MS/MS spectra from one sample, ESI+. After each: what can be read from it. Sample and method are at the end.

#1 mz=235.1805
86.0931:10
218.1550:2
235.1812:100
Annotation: Ion formula C14H23N2O+; adduct and structure open. A better scan would help confirm this. RT 5.4 min.

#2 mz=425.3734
162.1015:5
163.1430:2
221.1313:3
259.1449:7
294.2767:3
322.3126:100 [C21H40NO+]
323.3111:21
329.2078:4
341.2505:4
425.3682:23
Annotation: Tentatively CCCCCCCCC=CCCCCCCCC(=O)NCCC[N+](C)(C)CC(=O)[O-] or a related isomer (C25H48N2O3, [M+H]+). Estimated probability 0.68. RT 6.0 min.
Candidates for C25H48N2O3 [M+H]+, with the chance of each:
- 68% CCCCCCCCC=CCCCCCCCC(=O)NCCC[N+](C)(C)CC(=O)[O-]
- 32% not listed

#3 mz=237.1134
119.0479:100 [C8H7O+]
179.1005:25
219.1981:18
Annotation: Ion formula C13H17O4+; adduct and structure open. A better scan would help confirm this. Estimated probability 0.94. RT 5.5 min.

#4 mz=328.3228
145.8918:5
177.1635:5 [C13H21+]
192.1360:7
207.1271:8
235.1343:7
259.0961:7
269.0081:10
276.2679:9 [C19H34N+ loss of CH8O2]
280.3107:12
281.2874:7
292.2934:5
310.3113:100 [C20H40NO+ loss of H2O]
311.3163:24
326.2710:6
Annotation: Ion formula C20H42NO2+; adduct and structure open. A better scan would help confirm this. Estimated probability 0.97. RT 6.0 min.
Candidates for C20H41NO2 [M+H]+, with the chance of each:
- 15% N,N-Dimethylsphingosine, CCCCCCCCCCCCCC=CC(O)C(CO)N(C)C
- 85% not listed

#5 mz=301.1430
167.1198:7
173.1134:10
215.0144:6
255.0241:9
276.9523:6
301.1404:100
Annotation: Best ion formula, uncertain: C16H22NaO4+. A better scan would help confirm this. RT 6.2 min.

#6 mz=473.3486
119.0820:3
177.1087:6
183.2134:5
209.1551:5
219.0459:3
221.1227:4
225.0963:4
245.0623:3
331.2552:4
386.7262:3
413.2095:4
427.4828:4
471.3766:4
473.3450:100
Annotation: Best ion formula, uncertain: C24H50NaO7+. Another ion of the same compound would help confirm this. RT 6.6 min.

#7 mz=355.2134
89.0598:18 [C4H9O2+]
97.0981:13
107.0695:100 [C4H11O3+]
108.0741:16
119.0531:9 [C5H11OS+]
155.0849:13 [C12H11+]
187.0416:14 [C8H11O3S+]
189.1660:9 [C11H25S+]
195.1478:10
275.8802:12
312.0153:10
331.3004:24
332.2961:11
332.3263:10
Annotation: [M+H]+ of C16H34O6S; probably 2-(2-dodecoxyethoxy)ethyl hydrogen sulfate, CCCCCCCCCCCCOCCOCCOS(=O)(=O)O or a near isomer. A better scan would help confirm this. Estimated probability 0.71. RT 5.9 min.
Candidates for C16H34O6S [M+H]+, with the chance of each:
- 71% 2-(2-dodecoxyethoxy)ethyl hydrogen sulfate, CCCCCCCCCCCCOCCOCCOS(=O)(=O)O
- 29% not listed

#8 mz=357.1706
91.0572:12
119.0480:100 [C8H7O+]
120.0530:35
137.0632:12
141.0963:8
217.0907:10
237.1103:76 [C13H17O4+]
238.1107:11
300.9313:6
309.0770:7
317.9644:6
333.3159:8
338.2396:7
338.2859:9
Annotation: Best ion formula, uncertain: C21H25O5+. A better scan would help confirm this. Estimated probability 0.72. RT 5.5 min.

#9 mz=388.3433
88.0733:7
132.1021:38 [C6H14NO2+]
190.0394:4
201.1415:5
229.1465:6
283.2645:16 [C18H35O2+]
284.2681:10
287.0621:7
292.2806:3
330.0783:4
367.1912:3
372.2288:4
386.2278:4
388.3396:100 [precursor]
Annotation: Best ion formula, uncertain: C22H46NO4+. A better scan would help confirm this. Estimated probability 0.77. RT 6.0 min.

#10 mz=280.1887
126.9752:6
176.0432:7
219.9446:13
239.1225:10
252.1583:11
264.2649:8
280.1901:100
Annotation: Best ion formula, uncertain: C14H27NNaO3+. A better scan would help confirm this. RT 5.5 min.

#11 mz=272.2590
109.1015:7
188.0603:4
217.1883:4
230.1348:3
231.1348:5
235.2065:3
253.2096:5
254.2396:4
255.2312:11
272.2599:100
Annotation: Ion formula C16H34NO2+; adduct and structure open. RT 6.1 min.

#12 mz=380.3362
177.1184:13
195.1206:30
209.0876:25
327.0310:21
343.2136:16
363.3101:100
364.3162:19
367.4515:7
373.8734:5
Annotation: [M+NH4]+ of C20H42O5; probably 3,6,9,12-Tetraoxatetracosan-1-ol, CCCCCCCCCCCCOCCOCCOCCOCCO or a near isomer. RT 6.6 min.

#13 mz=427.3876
324.3259:100 [C21H42NO+]
325.3289:23
427.3871:28 [precursor]
Annotation: Tentatively carboxymethyl-dimethyl-[3-(octadecanoylamino)propyl]azanium, CCCCCCCCCCCCCCCCCC(=O)NCCC[N+](C)(C)CC(=O)[O-] or a related isomer (C25H50N2O3, [M+H]+). Estimated probability 0.50. RT 6.4 min.
Candidates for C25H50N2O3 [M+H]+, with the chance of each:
- 50% carboxymethyl-dimethyl-[3-(octadecanoylamino)propyl]azanium, CCCCCCCCCCCCCCCCCC(=O)NCCC[N+](C)(C)CC(=O)[O-]
- 50% not listed

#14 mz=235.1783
86.0973:22 [C5H12N+]
125.0298:8
168.9832:6
190.0152:6
235.1812:100 [precursor]
Annotation: C14H23N2O+; most likely C14H22N2O as [M+H]+. No structure assigned. A better scan would help confirm this. Estimated probability 0.71. RT 6.4 min.

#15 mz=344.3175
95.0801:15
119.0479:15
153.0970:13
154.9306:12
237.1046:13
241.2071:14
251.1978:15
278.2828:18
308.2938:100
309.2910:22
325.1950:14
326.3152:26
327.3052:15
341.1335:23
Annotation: Best ion formula, uncertain: C20H42NO3+. Some main peaks are unassigned, so the spectrum may be mixed. RT 5.4 min.

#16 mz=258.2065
76.0382:75 [C2H6NO2+]
77.0348:2
83.0861:2
95.0830:8
109.1010:5 [C8H13+]
124.1143:2
159.1209:2
165.1615:4
171.1402:3
183.1752:91 [C12H23O+ loss of C2H5NO2]
184.1771:6
240.1917:3
241.2009:5
258.2076:100 [precursor]
Annotation: Tentatively N-Lauroylglycine, CCCCCCCCCCCC(=O)NCC(=O)O or a related isomer (C14H27NO3, [M+H]+). A better scan would help confirm this. Estimated probability 0.64. RT 5.5 min.
Candidates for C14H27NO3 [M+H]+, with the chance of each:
- 64% N-Lauroylglycine, CCCCCCCCCCCC(=O)NCC(=O)O
- 36% not listed

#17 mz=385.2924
91.0532:3 [C7H7+]
107.0708:11 [C4H11O3+]
151.0731:3
187.0144:2
281.1335:6
382.0510:2
385.2910:100 [precursor]
Annotation: Tentatively 3,6,9,12-Tetraoxatetracosan-1-ol, CCCCCCCCCCCCOCCOCCOCCOCCO or a related isomer (C20H42O5, [M+Na]+). Another ion of the same compound would help confirm this. Estimated probability 0.52. RT 6.6 min.

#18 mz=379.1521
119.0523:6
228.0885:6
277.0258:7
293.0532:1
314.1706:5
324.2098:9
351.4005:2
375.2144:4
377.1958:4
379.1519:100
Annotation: Best ion formula, uncertain: C21H24NaO5+. Another ion of the same compound would help confirm this. RT 5.5 min.

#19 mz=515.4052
76.0393:8 [C2H6NO2+]
110.1004:8
165.1636:7 [C12H21+]
183.1722:32
184.0736:8
252.2693:8 [C17H34N+]
258.2060:100 [C14H28NO3+]
259.2101:11
260.2178:9
267.1557:7 [C10H23N2O6+]
314.1562:9
332.1749:8
341.2036:9
414.2466:6
Annotation: Tentatively N-Lauroylglycine, CCCCCCCCCCCC(=O)NCC(=O)O or a related isomer (C14H27NO3, [2M+H]+). Another ion of the same compound would help confirm this. Estimated probability 0.56. RT 5.5 min.

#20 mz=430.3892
127.1458:12
163.0463:9
166.9694:12
181.0761:9
255.1689:13
263.1415:11
311.2964:96 [C20H39O2+]
312.3157:8
324.3281:34 [C21H42NO+]
325.3373:10
326.3394:14 [C21H44NO+]
412.1963:9
412.3730:10
430.3887:100 [precursor]
Annotation: Best ion formula, uncertain: C25H52NO4+. Estimated probability 0.85. RT 6.5 min.

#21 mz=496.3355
104.1068:13 [C5H14NO+]
162.9936:12
163.0142:14 [C5H8O4P+]
167.1085:10
177.1235:17
184.0742:77
225.1501:10
238.0086:15
258.1085:12 [C8H21NO6P+]
275.2072:9
331.2205:12
411.1757:13
435.1391:9
496.3379:100 [precursor]
Annotation: Ion formula C24H51NO7P+; adduct and structure open. A better scan would help confirm this. Estimated probability 0.93. RT 5.9 min.

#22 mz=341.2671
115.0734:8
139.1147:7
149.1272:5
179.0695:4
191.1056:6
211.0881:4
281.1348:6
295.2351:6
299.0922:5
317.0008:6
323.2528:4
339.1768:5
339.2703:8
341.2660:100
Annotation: Best ion formula, uncertain: C20H37O4+. A better scan would help confirm this. RT 6.6 min.

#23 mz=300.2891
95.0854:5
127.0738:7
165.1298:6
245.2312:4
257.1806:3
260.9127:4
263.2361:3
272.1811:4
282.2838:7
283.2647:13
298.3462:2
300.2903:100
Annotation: Ion formula C18H38NO2+; adduct and structure open. RT 6.8 min.

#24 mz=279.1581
111.1164:6 [C8H15+]
113.1147:7
149.0225:100 [C8H5O3+]
150.0260:36
151.0270:9
165.1317:9
176.9762:10
205.0870:47 [C12H13O3+ loss of C4H10O]
206.0910:10
218.0803:8
223.0950:9 [C12H15O4+ loss of C4H8]
233.1362:7
237.1496:7 [C14H21O3+ loss of C2H2O]
242.0564:10
Annotation: C16H23O4+; most likely C16H22O4 as [M+H]+. No structure assigned. A better scan would help confirm this. Estimated probability 0.89. RT 6.3 min.
Candidates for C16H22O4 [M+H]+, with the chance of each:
- 23% Dibutyl phthalate, CCCCOC(=O)c1ccccc1C(=O)OCCCC
- 4% Diisobutyl phthalate, CC(C)COC(=O)c1ccccc1C(=O)OCC(C)C
- 4% Butyl isobutyl phthalate, CCCCOC(=O)c1ccccc1C(=O)OCC(C)C
- 4% Octyl hydrogen phthalate, CCCCCCCCOC(=O)c1ccccc1C(=O)O
- 65% not listed

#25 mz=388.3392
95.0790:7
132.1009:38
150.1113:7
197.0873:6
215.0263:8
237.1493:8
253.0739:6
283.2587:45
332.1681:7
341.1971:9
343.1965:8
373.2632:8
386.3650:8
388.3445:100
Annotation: Best ion formula, uncertain: C22H46NO4+. A better scan would help confirm this. RT 6.0 min.

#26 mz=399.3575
296.2950:100 [C19H38NO+]
297.2984:18
399.3582:25 [precursor]
Annotation: [M+H]+ of C23H46N2O3; probably pendecamaine, CCCCCCCCCCCCCCCC(=O)NCCC[N+](C)(C)CC(=O)[O-] or a near isomer. Estimated probability 0.80. RT 5.9 min.
Candidates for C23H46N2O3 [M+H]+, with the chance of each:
- 80% pendecamaine, CCCCCCCCCCCCCCCC(=O)NCCC[N+](C)(C)CC(=O)[O-]
- 20% not listed

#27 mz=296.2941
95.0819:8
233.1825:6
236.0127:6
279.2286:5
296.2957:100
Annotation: Best ion formula, uncertain: C19H38NO+. A better scan would help confirm this. RT 5.8 min.

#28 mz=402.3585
126.0251:5
173.1374:4
199.1463:4
215.1254:4
237.2151:3
269.9509:4
283.2193:8
283.2649:68 [C18H35O2+]
284.2737:12
305.0567:4
322.2885:4
345.1848:4
383.2959:3
402.3585:100 [precursor]
Annotation: Tentatively 2-hexadecanoyloxyethyl-bis(2-hydroxyethyl)-methylazanium, CCCCCCCCCCCCCCCC(=O)OCC[N+](C)(CCO)CCO or a related isomer (C23H48NO4, [M]+). A better scan would help confirm this. Estimated probability 0.64. RT 6.0 min.
Candidates, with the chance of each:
- 64% 2-hexadecanoyloxyethyl-bis(2-hydroxyethyl)-methylazanium, CCCCCCCCCCCCCCCC(=O)OCC[N+](C)(CCO)CCO as [M]+
- 3% 2-[2-[2-(methylamino)ethoxy]ethoxy]ethyl hexadecanoate, CCCCCCCCCCCCCCCC(=O)OCCOCCOCCNC as [M+H]+
- 33% not listed

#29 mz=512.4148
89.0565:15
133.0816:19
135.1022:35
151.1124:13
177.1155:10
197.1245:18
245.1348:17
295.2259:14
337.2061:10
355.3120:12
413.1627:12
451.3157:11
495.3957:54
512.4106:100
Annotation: Small ions: 151.1124 C10H15O+, 135.1022 C6H15O3+. Formula: undetermined. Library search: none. RT 6.6 min.

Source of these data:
Species: Homo sapiens
Instrument: maXis
Study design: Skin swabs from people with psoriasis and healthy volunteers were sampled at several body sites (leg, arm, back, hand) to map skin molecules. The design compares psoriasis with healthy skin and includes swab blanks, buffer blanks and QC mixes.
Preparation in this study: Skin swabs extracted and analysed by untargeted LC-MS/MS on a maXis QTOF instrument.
Run details: material: skin swab; clinical group: psoriasis
Study: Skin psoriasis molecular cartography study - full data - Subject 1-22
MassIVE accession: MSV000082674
